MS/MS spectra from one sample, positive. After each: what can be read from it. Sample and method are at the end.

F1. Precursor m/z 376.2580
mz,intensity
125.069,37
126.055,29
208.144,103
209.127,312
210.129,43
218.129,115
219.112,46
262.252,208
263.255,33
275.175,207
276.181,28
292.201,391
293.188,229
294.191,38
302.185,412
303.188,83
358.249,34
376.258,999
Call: [M+H]+ of C21H33N3O3; best candidate, uncertain: CC(C)(C)C(=O)Nc1cc(NC(=O)C(C)(C)C)cc(NC(=O)C(C)(C)C)c1. (p = 0.69). Retention 5.5 min.
Peak formulas, by exact mass: 376.258 C21H34N3O3+ precursor | 358.249 C21H32N3O2+ | 302.185 C17H24N3O2+ | 292.201 C16H26N3O2+ | 275.175 C16H23N2O2+ | 262.252 C18H32N+ | 219.112 C12H15N2O2+ | 209.127 C11H17N2O2+ | 208.144 C11H18N3O+ | 126.055 C6H8NO2+
Chance of each structure for C21H33N3O3 [M+H]+: CC(C)(C)C(=O)Nc1cc(NC(=O)C(C)(C)C)cc(NC(=O)C(C)(C)C)c1 (69%) | something else (31%)

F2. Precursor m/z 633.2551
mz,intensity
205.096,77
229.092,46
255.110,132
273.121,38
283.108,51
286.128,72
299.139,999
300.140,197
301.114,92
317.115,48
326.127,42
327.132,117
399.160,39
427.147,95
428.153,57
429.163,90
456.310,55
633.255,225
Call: Best ion formula, uncertain: C33H37N4O9+. (p = 0.66). Retention 5.2 min.
Peak formulas, by exact mass: 633.255 C33H37N4O9+ precursor | 429.163 C22H25N2O7+ | 327.132 C18H19N2O4+ | 326.127 C21H16N3O+ | 317.115 C21H17O3+ | 299.139 C17H19N2O3+ | 286.128 C13H20NO6+ | 283.108 C16H15N2O3+ | 255.110 C15H15N2O2+ | 205.096 C11H13N2O2+

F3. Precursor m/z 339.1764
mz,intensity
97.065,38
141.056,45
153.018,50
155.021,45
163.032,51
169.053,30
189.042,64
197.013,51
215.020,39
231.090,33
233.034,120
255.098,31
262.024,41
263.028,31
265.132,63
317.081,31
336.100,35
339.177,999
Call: The ion is C16H28NaO6+. This ion alone may not settle the call. Retention 5.8 min.

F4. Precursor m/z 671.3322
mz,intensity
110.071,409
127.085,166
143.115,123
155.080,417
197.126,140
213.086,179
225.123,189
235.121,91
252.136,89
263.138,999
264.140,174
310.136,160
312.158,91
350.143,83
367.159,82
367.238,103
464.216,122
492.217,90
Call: No formula scored well. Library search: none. Retention 4.0 min.

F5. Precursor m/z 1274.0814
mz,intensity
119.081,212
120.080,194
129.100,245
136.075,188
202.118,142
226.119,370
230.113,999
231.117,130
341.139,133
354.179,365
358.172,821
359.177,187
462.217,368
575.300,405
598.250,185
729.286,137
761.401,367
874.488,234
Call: Fragments with one fitting formula: 120.080 C8H10N+. No formula scored well. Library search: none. Retention 5.4 min.

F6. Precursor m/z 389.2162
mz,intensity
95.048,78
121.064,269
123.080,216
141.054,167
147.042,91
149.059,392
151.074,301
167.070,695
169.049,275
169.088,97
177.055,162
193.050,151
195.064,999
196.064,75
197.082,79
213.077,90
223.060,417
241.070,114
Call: Best ion formula, uncertain: C19H33O8+. This scan alone may not settle the call. (p = 0.75). Retention 5.3 min.
Peak formulas, by exact mass: 195.064 C10H11O4+ | 177.055 C10H9O3+ | 169.049 C8H9O4+ | 167.070 C9H11O3+ | 151.074 C9H11O2+ | 149.059 C9H9O2+ | 141.054 C7H9O3+ | 123.080 C8H11O+ | 121.064 C8H9O+ | 95.048 C6H7O+
Chance of each structure for C19H32O8 [M+H]+: CC(C)(COC(=O)CCCCCCCC(=O)O)COC(=O)CCCC(=O)O (in silico) (10%) | something else (90%)

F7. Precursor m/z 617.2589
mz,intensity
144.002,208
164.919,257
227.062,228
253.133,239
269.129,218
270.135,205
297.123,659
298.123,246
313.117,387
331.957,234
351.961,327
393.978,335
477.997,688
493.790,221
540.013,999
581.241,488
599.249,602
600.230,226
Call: Best ion formula, uncertain: C33H37N4O8+. This scan alone may not settle the call. (p = 0.75). Retention 5.3 min.
Peak formulas, by exact mass: 600.230 C33H34N3O8+ | 599.249 C33H35N4O7+ | 581.241 C33H33N4O6+ | 313.117 C17H17N2O4+ | 297.123 C17H17N2O3+ | 270.135 C16H18N2O2+• | 269.129 C16H17N2O2+ | 253.133 C16H17N2O+ | 227.062 C4H11N4O7+

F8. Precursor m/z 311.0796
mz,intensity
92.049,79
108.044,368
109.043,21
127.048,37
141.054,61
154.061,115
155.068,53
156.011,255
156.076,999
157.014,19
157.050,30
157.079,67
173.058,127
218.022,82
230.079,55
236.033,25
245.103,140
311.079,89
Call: Likely Sulfadimethoxine, COc1cc(NS(=O)(=O)c2ccc(N)cc2)nc(OC)n1 (C12H14N4O4S, [M+H]+). Likely class: Benzene and substituted derivatives. (p = 0.79). Retention 3.8 min.
Peak formulas, by exact mass: 311.079 C12H15N4O4S+ precursor | 245.103 C12H13N4O2+ | 218.022 C6H8N3O4S+ (piece *S(=O)(=O)Nc1cc(OC)nc(OC)n1) | 173.058 C9H7N3O+• | 156.076 C6H10N3O2+ (piece *Nc1cc(OC)nc(OC)n1) | 156.011 C6H6NO2S+ (piece *S(=O)(=O)c1ccc(N)cc1) | 154.061 C6H8N3O2+ (piece *Nc1cc(OC)nc(OC)n1) | 141.054 C7H9O3+ | 108.044 C6H6NO+ | 92.049 C6H6N+ (piece *c1ccc(N)cc1)
Chance of each structure for C12H14N4O4S [M+H]+: Sulfadimethoxine, COc1cc(NS(=O)(=O)c2ccc(N)cc2)nc(OC)n1 (79%) | sulphamoprine, COc1cc(OC)nc(NS(=O)(=O)c2ccc(N)cc2)n1 (9%) | Sulfadoxine, COc1ncnc(NS(=O)(=O)c2ccc(N)cc2)c1OC (5%) | something else (7%)

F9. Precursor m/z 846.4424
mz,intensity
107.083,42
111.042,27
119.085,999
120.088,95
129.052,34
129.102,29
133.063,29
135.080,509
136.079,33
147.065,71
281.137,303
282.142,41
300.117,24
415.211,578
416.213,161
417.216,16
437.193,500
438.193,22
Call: Best ion formula, uncertain: C48H64NO12+. This ion alone may not settle the call. (p = 0.71). Retention 5.7 min.
Peak formulas, by exact mass: 437.193 C26H29O6+ | 415.211 C24H31O6+ | 281.137 C15H21O5+ | 147.065 C6H11O4+ | 135.080 C9H11O+ | 119.085 C9H11+

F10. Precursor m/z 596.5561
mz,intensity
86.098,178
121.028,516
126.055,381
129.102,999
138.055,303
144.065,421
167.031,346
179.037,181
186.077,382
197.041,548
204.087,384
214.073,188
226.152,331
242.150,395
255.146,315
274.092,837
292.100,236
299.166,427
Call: Fragments with one fitting formula: 144.065 C6H10NO3+, 138.055 C7H8NO2+, 129.102 C6H13N2O+, 126.055 C6H8NO2+. No formula scored well. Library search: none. Retention 3.0 min.

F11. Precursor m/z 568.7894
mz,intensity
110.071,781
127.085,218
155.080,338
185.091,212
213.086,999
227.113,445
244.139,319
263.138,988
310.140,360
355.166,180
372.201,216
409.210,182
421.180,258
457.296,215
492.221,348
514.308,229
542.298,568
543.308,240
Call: Fragments with one fitting formula: 110.071 C5H8N3+. No formula scored well. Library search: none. Retention 3.6 min.

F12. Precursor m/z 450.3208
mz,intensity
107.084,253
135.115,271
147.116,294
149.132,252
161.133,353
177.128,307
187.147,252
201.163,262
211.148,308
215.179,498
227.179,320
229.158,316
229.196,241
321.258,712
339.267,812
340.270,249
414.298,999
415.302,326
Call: Likely Glycoursodeoxycholic acid, CC(CCC(=O)NCC(=O)O)C1CCC2C3C(O)CC4CC(O)CCC4(C)C3CCC12C (C26H43NO5, [M+H]+). (p = 0.81). Retention 5.4 min.
Peak formulas, by exact mass: 414.298 C26H40NO3+ | 339.267 C24H35O+ | 321.258 C24H33+ | 229.158 C16H21O+ | 227.179 C17H23+ | 215.179 C16H23+ | 211.148 C16H19+ | 201.163 C15H21+ | 187.147 C14H19+ | 161.133 C12H17+ | 149.132 C11H17+ | 147.116 C11H15+ | 107.084 C8H11+
Chance of each structure for C26H43NO5 [M+H]+: Glycoursodeoxycholic acid, CC(CCC(=O)NCC(=O)O)C1CCC2C3C(O)CC4CC(O)CCC4(C)C3CCC12C (81%) | glycodeoxycholic acid, CC(CCC(=O)NCC(=O)O)C1CCC2C3CCC4CC(O)CCC4(C)C3CC(O)C12C (3%) | something else (16%)

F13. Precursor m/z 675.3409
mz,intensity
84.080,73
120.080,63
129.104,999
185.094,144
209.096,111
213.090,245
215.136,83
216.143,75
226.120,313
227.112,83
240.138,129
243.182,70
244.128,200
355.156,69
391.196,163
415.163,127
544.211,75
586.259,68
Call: Fragments with one fitting formula: 120.080 C8H10N+, 84.080 C5H10N+. No formula scored well. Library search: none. Retention 3.4 min.

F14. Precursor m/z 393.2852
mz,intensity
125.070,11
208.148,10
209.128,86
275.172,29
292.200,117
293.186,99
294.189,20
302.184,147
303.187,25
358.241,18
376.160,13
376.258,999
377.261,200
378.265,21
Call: [M+NH4]+ of C21H33N3O3; best candidate, uncertain: CC(C)(C)C(=O)Nc1cc(NC(=O)C(C)(C)C)cc(NC(=O)C(C)(C)C)c1. (p = 0.67). Retention 5.5 min.
Peak formulas, by exact mass: 376.258 C21H34N3O3+ | 293.186 C16H25N2O3+ | 292.200 C16H26N3O2+ | 209.128 C11H17N2O2+
Chance of each structure for C21H33N3O3 [M+NH4]+: CC(C)(C)C(=O)Nc1cc(NC(=O)C(C)(C)C)cc(NC(=O)C(C)(C)C)c1 (67%) | N-[3,5-bis(2-methylbutanoylamino)phenyl]-2-methylbutanamide, CCC(C)C(=O)Nc1cc(NC(=O)C(C)CC)cc(NC(=O)C(C)CC)c1 (5%) | something else (28%)

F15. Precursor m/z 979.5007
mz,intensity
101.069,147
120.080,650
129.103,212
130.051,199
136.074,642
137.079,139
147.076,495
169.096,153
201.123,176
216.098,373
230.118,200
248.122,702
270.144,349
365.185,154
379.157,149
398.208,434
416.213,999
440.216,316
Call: Fragments with one fitting formula: 147.076 C5H11N2O3+, 120.080 C8H10N+. No formula scored well. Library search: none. Retention 5.6 min.

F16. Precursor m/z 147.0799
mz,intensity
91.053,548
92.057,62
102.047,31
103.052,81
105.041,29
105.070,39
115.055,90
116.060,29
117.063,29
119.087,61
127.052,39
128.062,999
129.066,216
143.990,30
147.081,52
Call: Best ion formula, uncertain: C10H11O+. (p = 0.85). Retention 4.3 min.
Peak formulas, by exact mass: 147.081 C10H11O+ precursor | 128.062 C10H8+• | 91.053 C7H7+

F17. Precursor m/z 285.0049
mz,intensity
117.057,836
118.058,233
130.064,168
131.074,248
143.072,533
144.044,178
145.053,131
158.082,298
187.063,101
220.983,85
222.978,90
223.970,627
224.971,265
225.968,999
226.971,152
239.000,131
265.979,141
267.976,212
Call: Likely metal adduct ion. (p = 0.60). Retention 2.9 min.

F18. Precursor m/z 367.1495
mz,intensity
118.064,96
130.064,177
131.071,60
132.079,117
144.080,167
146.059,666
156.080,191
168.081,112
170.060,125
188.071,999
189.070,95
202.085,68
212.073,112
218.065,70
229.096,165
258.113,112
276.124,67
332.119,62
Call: [M+H]+ of C17H22N2O7; best candidate, uncertain: 1-beta-D-Glucopyranosyl-L-tryptophan, NC(Cc1cn(C2OC(CO)C(O)C(O)C2O)c2ccccc12)C(=O)O. (p = 0.69). Retention 0.8 min.
Peak formulas, by exact mass: 276.124 C15H18NO4+ | 229.096 C13H13N2O2+ | 218.065 C8H12NO6+ | 202.085 C12H12NO2+ | 189.070 C15H9+ | 170.060 C11H8NO+ | 168.081 C12H10N+ | 156.080 C11H10N+ | 146.059 C9H8NO+ | 144.080 C10H10N+ | 130.064 C9H8N+ | 118.064 C8H8N+
Chance of each structure for C17H22N2O7 [M+H]+: 1-beta-D-Glucopyranosyl-L-tryptophan, NC(Cc1cn(C2OC(CO)C(O)C(O)C2O)c2ccccc12)C(=O)O (69%) | Tryptophan 2-C-mannoside, NC(Cc1c(C2OC(CO)C(O)C(O)C2O)[nH]c2ccccc12)C(=O)O (9%) | something else (22%)

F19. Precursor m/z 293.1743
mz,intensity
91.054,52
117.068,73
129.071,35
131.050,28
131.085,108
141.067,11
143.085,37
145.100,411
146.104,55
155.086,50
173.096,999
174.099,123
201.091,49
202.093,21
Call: C17H25O4+; most likely C17H24O4 as [M+H]+. No structure assigned. (p = 0.90). Retention 6.0 min.
Peak formulas, by exact mass: 173.096 C12H13O+ | 145.100 C11H13+ | 131.085 C10H11+ | 91.054 C7H7+
Chance of each structure for C17H24O4 [M+H]+: diethyl 2-benzylhexanedioate, CCOC(=O)CCCC(Cc1ccccc1)C(=O)OCC (7%) | diethyl 2-ethyl-2-(2-phenylethyl)propanedioate, CCOC(=O)C(CC)(CCc1ccccc1)C(=O)OCC (4%) | something else (89%)

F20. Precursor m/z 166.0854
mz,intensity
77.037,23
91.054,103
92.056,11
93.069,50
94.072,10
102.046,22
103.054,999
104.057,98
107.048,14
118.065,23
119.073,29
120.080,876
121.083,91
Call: [M+H]+ of C9H11NO2; best candidate, uncertain: Phenylalanine, NC(Cc1ccccc1)C(=O)O. (p = 0.67). Retention 0.5 min.
Peak formulas, by exact mass: 120.080 C8H10N+ | 103.054 C8H7+ | 93.069 C7H9+ | 91.054 C7H7+
Chance of each structure for C9H11NO2 [M+H]+: Phenylalanine, NC(Cc1ccccc1)C(=O)O (67%) | something else (33%)

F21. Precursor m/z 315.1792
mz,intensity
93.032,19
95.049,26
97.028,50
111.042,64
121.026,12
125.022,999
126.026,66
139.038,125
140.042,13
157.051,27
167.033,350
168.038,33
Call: Best ion formula, uncertain: C16H27O6+. (p = 0.59). Retention 5.9 min.
Peak formulas, by exact mass: 167.033 C8H7O4+ | 139.038 C7H7O3+ | 125.022 C6H5O3+ | 97.028 C5H5O2+

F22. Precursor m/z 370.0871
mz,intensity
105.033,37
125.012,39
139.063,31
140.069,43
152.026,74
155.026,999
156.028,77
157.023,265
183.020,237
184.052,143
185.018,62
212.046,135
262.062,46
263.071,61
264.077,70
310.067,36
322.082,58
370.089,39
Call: C17H21ClNO4S+; most likely C17H20ClNO4S as [M+H]+. No structure assigned. (p = 0.77). Retention 4.9 min.
Peak formulas, by exact mass: 370.089 C17H21ClNO4S+ precursor | 322.082 C16H17ClNO4+ | 264.077 C14H15ClNO2+ | 263.071 C14H15O3S+ | 262.062 C14H13ClNO2+ | 212.046 C10H11ClNO2+ | 185.018 C9H10ClS+ | 184.052 C9H11ClNO+ | 183.020 C9H8ClO2+ | 155.026 C8H8ClO+ | 152.026 C8H7ClN+ | 140.069 C7H10NO2+
Chance of each structure for C17H20ClNO4S [M+H]+: COC(=O)C(c1ccccc1Cl)N1CCC(SC)C(=CC(=O)O)C1 (in silico) (17%) | something else (83%)

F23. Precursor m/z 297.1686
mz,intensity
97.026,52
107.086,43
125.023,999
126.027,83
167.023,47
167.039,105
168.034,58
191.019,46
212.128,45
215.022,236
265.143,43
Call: Fragments with one fitting formula: 125.023 C6H5O3+. Formula candidates: C16H25O5+ (score 0.40, explains 39%). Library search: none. Retention 5.9 min.

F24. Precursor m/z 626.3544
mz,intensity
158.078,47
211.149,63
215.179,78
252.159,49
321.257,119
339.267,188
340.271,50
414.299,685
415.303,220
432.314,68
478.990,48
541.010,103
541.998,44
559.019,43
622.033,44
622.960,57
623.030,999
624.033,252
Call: C32H52NO11+; most likely C32H51NO11 as [M+H]+. No structure assigned. Much of the strong signal is not assigned to this ion. Retention 4.9 min.

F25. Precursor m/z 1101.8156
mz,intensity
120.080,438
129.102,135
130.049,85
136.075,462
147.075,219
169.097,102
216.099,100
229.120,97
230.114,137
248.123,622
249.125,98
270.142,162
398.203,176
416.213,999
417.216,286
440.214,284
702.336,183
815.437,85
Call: Fragments with one fitting formula: 147.075 C5H11N2O3+, 130.049 C5H8NO3+, 129.102 C6H13N2O+, 120.080 C8H10N+. No formula scored well. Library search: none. Retention 5.6 min.

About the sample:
Species: Homo sapiens
MS platform: maXis
Material: plasma
Dataset: S aureus infection biomarkers
